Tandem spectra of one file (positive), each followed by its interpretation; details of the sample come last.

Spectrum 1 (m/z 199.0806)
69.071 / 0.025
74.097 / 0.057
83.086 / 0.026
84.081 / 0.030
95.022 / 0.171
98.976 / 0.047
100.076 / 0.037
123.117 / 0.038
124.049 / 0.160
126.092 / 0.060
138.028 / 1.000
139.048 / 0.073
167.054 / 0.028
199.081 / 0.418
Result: Precursor loses C2H5NO2 to 124.049. It comes off at 1.7 min.

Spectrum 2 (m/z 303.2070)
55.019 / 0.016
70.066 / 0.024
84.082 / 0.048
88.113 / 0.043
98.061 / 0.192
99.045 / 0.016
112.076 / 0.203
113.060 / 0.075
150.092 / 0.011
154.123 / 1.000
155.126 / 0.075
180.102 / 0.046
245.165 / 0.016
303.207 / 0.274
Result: Ion C18H27N2O2+, likely [M+H]+ of C18H26N2O2; structure open. It comes off at 1.9 min.
Fragment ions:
- 303.207 = C18H27N2O2+ (precursor)
- 180.102 = C10H14NO2+
- 154.123 = C9H16NO+
- 113.060 = C6H9O2+
- 112.076 = C6H10NO+
- 98.061 = C5H8NO+
- 88.113 = C5H14N+
- 84.082 = C5H10N+

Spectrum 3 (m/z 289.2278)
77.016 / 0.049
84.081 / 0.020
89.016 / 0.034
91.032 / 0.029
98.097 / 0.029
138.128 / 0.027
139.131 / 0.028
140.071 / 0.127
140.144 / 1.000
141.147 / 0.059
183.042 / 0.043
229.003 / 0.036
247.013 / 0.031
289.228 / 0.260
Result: Low-mass fragments fit 140.144 C9H18N+. Formula candidates: C18H29N2O+, score 0.39. It comes off at 2.1 min.

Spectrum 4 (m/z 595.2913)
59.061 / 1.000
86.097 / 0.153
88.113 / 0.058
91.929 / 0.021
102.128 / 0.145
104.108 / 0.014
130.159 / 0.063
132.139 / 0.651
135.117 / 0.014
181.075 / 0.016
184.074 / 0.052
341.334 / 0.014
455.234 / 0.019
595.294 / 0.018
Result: Low-mass fragments fit 132.139 C7H18NO+, 130.159 C8H20N+, 102.128 C6H16N+, 88.113 C5H14N+, 86.097 C5H12N+, 59.061 C2H7N2+. It comes off at 2.1 min.

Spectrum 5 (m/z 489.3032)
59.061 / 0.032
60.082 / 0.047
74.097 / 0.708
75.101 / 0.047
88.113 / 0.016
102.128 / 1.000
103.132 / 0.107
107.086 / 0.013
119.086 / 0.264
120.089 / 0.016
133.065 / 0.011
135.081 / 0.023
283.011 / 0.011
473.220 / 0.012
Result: Low-mass fragments fit 119.086 C9H11+, 102.128 C6H16N+, 74.097 C4H12N+. It comes off at 2.2 min.

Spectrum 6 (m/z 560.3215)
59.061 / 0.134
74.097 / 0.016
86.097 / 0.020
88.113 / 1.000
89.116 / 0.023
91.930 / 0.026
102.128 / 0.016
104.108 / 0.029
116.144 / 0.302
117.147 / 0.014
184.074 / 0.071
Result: Low-mass fragments fit 116.144 C7H18N+, 88.113 C5H14N+, 59.061 C2H7N2+. It comes off at 2.2 min.

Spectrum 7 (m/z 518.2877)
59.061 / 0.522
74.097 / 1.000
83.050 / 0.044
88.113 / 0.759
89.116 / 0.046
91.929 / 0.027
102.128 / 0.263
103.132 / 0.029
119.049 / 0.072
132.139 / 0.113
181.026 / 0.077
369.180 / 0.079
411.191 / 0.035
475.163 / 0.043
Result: Low-mass fragments fit 132.139 C7H18NO+, 102.128 C6H16N+, 88.113 C5H14N+, 74.097 C4H12N+, 59.061 C2H7N2+. It comes off at 2.4 min.

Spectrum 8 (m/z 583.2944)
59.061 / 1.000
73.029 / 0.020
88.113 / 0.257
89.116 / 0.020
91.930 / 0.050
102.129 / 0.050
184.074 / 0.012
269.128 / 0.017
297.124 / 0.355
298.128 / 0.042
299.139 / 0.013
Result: Low-mass fragments fit 88.113 C5H14N+, 59.061 C2H7N2+. It comes off at 2.5 min.

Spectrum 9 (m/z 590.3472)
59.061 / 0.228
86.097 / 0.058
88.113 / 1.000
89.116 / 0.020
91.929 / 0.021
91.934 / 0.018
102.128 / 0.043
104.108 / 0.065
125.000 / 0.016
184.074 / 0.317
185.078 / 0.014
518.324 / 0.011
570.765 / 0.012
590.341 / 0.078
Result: Low-mass fragments fit 104.108 C5H14NO+, 88.113 C5H14N+, 86.097 C5H12N+, 59.061 C2H7N2+. It comes off at 2.6 min.

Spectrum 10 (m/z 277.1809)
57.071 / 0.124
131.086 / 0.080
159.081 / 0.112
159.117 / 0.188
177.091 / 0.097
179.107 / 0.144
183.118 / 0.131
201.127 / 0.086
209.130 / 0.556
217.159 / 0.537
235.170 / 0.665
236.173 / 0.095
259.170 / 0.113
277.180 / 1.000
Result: Ion C17H25O3+, likely [M+H]+ of C17H24O3; structure open. It comes off at 2.7 min.
Fragment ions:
- 277.180 = C17H25O3+ (precursor)
- 259.170 = C17H23O2+ (H2O lost)
- 235.170 = C15H23O2+ (C2H2O lost)
- 217.159 = C15H21O+ (C2H4O2 lost)
- 201.127 = C14H17O+ (C3H8O2 lost)
- 183.118 = C14H15+ (C3H10O3 lost)
- 179.107 = C11H15O2+ (C6H10O lost)
- 177.091 = C11H13O2+
- 159.117 = C12H15+
- 159.081 = C11H11O+
- 131.086 = C10H11+
- 57.071 = C4H9+

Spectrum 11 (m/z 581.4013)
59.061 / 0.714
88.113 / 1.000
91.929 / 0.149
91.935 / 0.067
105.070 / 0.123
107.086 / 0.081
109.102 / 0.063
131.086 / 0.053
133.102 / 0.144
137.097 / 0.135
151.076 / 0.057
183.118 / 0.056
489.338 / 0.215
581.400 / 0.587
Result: Low-mass fragments fit 133.102 C10H13+, 131.086 C10H11+, 109.102 C8H13+, 107.086 C8H11+, 105.070 C8H9+, 88.113 C5H14N+, 59.061 C2H7N2+. It comes off at 2.7 min.

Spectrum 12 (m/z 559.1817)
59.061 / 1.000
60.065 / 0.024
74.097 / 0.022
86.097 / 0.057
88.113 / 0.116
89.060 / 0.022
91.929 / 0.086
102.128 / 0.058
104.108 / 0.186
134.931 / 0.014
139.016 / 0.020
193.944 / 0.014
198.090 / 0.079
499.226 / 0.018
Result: Low-mass fragments fit 104.108 C5H14NO+, 102.128 C6H16N+, 88.113 C5H14N+, 86.097 C5H12N+, 59.061 C2H7N2+. It comes off at 3.3 min.

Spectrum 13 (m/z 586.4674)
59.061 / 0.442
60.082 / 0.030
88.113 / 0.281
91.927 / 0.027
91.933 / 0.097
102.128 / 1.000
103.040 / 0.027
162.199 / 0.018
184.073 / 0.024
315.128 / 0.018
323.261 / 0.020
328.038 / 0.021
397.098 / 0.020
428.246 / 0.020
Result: Low-mass fragments fit 102.128 C6H16N+, 88.113 C5H14N+, 59.061 C2H7N2+. It comes off at 3.5 min.

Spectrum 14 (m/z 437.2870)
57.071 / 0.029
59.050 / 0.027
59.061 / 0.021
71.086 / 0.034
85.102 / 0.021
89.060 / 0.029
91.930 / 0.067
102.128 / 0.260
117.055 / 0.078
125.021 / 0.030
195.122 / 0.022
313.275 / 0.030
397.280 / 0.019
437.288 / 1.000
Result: Low-mass fragments fit 117.055 C5H9O3+, 102.128 C6H16N+, 89.060 C4H9O2+, 85.102 C6H13+, 71.086 C5H11+, 59.061 C2H7N2+, 59.050 C3H7O+, 57.071 C4H9+. Formula candidates: C20H41N2O8+, score 0.13. It comes off at 5.3 min.

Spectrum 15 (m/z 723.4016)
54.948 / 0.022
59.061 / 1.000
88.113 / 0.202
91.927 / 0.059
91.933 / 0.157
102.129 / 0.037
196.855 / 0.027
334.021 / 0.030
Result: Low-mass fragments fit 88.113 C5H14N+, 59.061 C2H7N2+. It comes off at 6.0 min.

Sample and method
Source: Homo sapiens
Mass spectrometer: Q-Exactive
Preparation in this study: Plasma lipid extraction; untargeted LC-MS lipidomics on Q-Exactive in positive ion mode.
Method: positive mode LC-MS, Q-Exactive
Material: plasma
Clinical group: early-stage lung cancer
Data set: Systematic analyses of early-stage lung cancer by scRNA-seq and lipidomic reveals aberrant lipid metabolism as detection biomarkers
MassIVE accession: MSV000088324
